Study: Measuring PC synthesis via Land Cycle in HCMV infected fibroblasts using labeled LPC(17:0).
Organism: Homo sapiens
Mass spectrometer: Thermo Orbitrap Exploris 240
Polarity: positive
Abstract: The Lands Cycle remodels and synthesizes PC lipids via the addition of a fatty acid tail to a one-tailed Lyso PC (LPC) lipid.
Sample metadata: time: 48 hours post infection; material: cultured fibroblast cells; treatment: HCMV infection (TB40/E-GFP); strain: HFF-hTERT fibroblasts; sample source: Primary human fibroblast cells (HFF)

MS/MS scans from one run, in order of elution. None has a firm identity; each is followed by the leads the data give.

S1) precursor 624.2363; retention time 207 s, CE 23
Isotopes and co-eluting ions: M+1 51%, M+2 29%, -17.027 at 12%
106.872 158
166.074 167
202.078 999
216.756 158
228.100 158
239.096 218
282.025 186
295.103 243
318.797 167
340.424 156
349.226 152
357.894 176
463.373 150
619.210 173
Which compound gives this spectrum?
Unassigned.

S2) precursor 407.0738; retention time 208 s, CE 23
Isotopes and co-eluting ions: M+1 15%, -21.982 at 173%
56.899 54
64.994 54
71.921 52
202.078 384 C16H10+•
203.081 66
210.034 50
336.260 60
407.074 999 C20H16NaO8+ (precursor)
Annotation?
Tentatively O=C1OCCOC(=O)c2ccc(cc2)C(=O)OCCOC(=O)c2ccc1cc2 (C20H16O8, [M+Na]+). This ion alone may not settle the call.

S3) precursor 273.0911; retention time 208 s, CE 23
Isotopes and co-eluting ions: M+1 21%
112.928 17
178.871 14
202.077 76 C16H10+•
273.091 999 C19H13O2+ (precursor)
Best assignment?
Tentative composition C19H13O2+.

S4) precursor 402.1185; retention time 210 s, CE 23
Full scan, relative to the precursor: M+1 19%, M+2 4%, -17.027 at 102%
58.896 169
94.062 176
114.078 157
202.077 999 C16H10+•
219.192 163
What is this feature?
Tentative composition C20H20NO8+. This ion alone may not settle the call.

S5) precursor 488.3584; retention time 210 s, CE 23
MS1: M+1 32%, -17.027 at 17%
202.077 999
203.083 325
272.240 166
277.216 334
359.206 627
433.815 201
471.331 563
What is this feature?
Tentative composition C26H50NO7+. This scan alone may not settle the call.

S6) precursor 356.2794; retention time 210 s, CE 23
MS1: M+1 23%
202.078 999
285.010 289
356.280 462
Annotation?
Tentative composition C20H38NO4+. This scan alone may not settle the call.

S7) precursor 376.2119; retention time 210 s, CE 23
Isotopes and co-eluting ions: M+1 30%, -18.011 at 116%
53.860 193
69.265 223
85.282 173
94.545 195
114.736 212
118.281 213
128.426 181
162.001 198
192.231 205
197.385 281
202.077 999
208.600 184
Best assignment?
Tentative composition C21H30NO5+. Much of the strong signal is not assigned to this ion.

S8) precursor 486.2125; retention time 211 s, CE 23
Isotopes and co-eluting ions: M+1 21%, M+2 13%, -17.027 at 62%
145.120 167
202.078 999 C16H10+•
203.081 305
373.296 162
461.216 190
Which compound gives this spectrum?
Tentative composition C26H32NO8+. This ion alone may not settle the call.

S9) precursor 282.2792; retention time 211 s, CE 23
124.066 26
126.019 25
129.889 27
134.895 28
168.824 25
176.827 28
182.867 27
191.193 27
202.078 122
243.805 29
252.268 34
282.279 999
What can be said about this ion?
Tentative composition C18H36NO+. This scan alone may not settle the call. The spectrum may be mixed.

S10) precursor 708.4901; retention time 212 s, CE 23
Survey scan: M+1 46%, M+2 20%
80.948 245
89.060 706 C4H9O2+
133.086 866 C6H13O3+
173.808 216
177.112 246 C8H17O4+
202.078 999 C16H10+•
221.138 241 C10H21O5+
233.190 267 C16H25O+
244.100 218
277.217 478 C18H29O2+
483.194 256
566.187 212
691.462 544 C36H67O12+ (loss of NH3)
708.487 966 C36H70NO12+ (precursor)
Identity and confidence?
C36H70NO12+; most likely C36H66O12 as [M+NH4]+. No structure assigned. This scan alone may not settle the call.
Ranked candidates for C36H66O12 [M+NH4]+: Octoxynol-11, CC(C)(C)CC(C)(C)c1ccc(OCCOCCOCCOCCOCCOCCOCCOCCOCCOCCOCCO)cc1, p=46% | CCCCCCCCc1ccc(OCCOCCOCCOCCOCCOCCOCCOCCOCCOCCOCCO)cc1, p=10% | not listed, p=44%

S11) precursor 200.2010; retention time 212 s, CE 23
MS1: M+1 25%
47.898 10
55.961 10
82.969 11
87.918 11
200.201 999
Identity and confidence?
Tentative composition C12H26NO+.

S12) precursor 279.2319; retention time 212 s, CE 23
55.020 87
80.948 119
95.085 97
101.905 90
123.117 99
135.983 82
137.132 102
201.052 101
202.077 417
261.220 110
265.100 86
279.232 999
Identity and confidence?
Tentative composition C18H31O2+. The spectrum may be mixed.

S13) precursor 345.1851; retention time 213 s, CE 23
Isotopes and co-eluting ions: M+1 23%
108.039 144
202.078 999 C16H10+•
231.207 171
264.171 171
296.151 174
What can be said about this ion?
C24H25O2+; most likely C24H24O2 as [M+H]+. No structure assigned. This scan alone may not settle the call.

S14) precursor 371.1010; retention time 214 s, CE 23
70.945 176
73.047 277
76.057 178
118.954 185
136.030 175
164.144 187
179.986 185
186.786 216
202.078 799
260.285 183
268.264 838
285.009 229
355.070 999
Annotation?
Reads as siloxane background ion. This scan alone may not settle the call. The spectrum may be mixed.

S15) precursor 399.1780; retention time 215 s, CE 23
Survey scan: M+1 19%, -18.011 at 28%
57.070 25 C4H9+
82.021 24
101.096 41 C6H13O+
152.037 26
199.074 115 C11H12NaO2+
202.078 108 C16H10+•
203.082 22
299.161 85 C17H24NaO3+ (loss of C4H4O3)
371.187 25
399.178 999 C21H28NaO6+ (precursor)
Identity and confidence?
Tentative composition C21H28NaO6+. This scan alone may not settle the call.

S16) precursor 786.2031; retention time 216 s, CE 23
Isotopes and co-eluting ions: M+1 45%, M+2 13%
193.049 266 C10H9O4+
385.092 11
769.175 999 C40H33O16+ (loss of NH3)
770.179 41
Annotation?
[M+NH4]+ of C40H32O16, probably O=C1OCCOC(=O)c2ccc(cc2)C(=O)OCCOC(=O)c2ccc(cc2)C(=O)OCCOC(=O)c2ccc(cc2)C(=O)OCCOC(=O)c2ccc1cc2.
Ranked candidates for C40H32O16 [M+NH4]+: O=C1OCCOC(=O)c2ccc(cc2)C(=O)OCCOC(=O)c2ccc(cc2)C(=O)OCCOC(=O)c2ccc(cc2)C(=O)OCCOC(=O)c2ccc1cc2, p=72% | not listed, p=28%

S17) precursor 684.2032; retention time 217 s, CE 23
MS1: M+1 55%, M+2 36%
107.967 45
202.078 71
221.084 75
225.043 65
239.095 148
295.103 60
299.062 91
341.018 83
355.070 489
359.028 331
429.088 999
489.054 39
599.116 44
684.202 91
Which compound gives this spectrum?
Reads as siloxane background ion.

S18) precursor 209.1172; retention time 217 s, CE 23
77.943 46
89.989 39
135.080 711 C9H11O+ (loss of C3H6O2)
202.078 202
209.117 999 C12H17O3+ (precursor)
Best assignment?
C12H17O3+; most likely C12H16O3 as [M+H]+. No structure assigned. The spectrum may be mixed.

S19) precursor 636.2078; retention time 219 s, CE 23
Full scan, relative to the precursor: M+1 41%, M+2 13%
101.109 37
110.050 42
131.111 42
137.127 36
149.023 55 C8H5O3+
167.203 37
193.049 50 C10H9O4+
202.078 134 C16H10+•
385.091 44 C20H17O8+
533.108 65 C28H21O11+ (loss of C5H13NO)
578.033 44
619.181 999 C33H31O12+ (loss of NH3)
Which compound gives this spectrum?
Tentative composition C33H34NO12+.

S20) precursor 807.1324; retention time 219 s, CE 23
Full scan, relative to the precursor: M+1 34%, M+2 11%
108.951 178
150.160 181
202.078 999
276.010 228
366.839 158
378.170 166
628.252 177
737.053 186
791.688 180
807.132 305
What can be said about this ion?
Tentative composition C40H32KO16+. This ion alone may not settle the call.

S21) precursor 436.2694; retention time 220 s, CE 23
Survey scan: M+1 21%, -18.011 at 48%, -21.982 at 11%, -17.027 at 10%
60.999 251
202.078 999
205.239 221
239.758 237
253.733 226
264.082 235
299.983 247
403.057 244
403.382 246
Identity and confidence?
Tentative composition C24H38NO6+. Much of the strong signal is not assigned to this ion.

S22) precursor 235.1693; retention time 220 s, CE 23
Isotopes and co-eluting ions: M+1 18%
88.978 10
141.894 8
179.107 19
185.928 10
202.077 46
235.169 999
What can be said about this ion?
Tentative composition C15H23O2+.

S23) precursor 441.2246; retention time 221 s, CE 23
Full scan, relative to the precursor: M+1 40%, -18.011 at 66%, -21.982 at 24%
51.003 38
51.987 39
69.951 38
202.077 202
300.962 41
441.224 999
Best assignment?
Formula candidates: C19H38O9P+ (36% of fragment height).

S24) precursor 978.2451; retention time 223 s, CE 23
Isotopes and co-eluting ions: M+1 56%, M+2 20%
193.050 158 C10H9O4+
385.092 238 C20H17O8+
577.133 17
961.218 999 C50H41O20+ (loss of NH3)
962.221 51
What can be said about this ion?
[M+NH4]+ of C50H40O20, probably O=C1OCCOC(=O)c2ccc(cc2)C(=O)OCCOC(=O)c2ccc(cc2)C(=O)OCCOC(=O)c2ccc(cc2)C(=O)OCCOC(=O)c2ccc(cc2)C(=O)OCCOC(=O)c2ccc1cc2.
Ranked candidates for C50H40O20 [M+NH4]+: O=C1OCCOC(=O)c2ccc(cc2)C(=O)OCCOC(=O)c2ccc(cc2)C(=O)OCCOC(=O)c2ccc(cc2)C(=O)OCCOC(=O)c2ccc(cc2)C(=O)OCCOC(=O)c2ccc1cc2, p=80% | not listed, p=20%

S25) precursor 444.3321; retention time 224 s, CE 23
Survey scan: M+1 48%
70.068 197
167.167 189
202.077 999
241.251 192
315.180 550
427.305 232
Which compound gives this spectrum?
Tentative composition C24H46NO6+. This scan alone may not settle the call.

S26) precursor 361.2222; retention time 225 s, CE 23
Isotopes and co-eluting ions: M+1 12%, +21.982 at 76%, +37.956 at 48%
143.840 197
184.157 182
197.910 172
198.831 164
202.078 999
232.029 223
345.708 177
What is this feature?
Tentative composition C18H33O7+. This ion alone may not settle the call. Much of the strong signal is not assigned to this ion.

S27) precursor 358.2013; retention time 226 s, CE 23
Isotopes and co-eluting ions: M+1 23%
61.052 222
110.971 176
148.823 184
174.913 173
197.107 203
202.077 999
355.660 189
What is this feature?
Tentative composition C21H28NO4+. This scan alone may not settle the call. Much of the strong signal is not assigned to this ion.

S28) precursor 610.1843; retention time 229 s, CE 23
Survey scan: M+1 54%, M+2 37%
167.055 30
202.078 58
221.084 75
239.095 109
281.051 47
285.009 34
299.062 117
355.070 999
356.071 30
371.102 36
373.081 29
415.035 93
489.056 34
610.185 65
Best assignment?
Reads as siloxane background ion.

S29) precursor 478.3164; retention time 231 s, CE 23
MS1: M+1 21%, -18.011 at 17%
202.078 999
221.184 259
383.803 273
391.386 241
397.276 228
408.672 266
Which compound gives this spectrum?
Tentative composition C27H44NO6+. This scan alone may not settle the call.
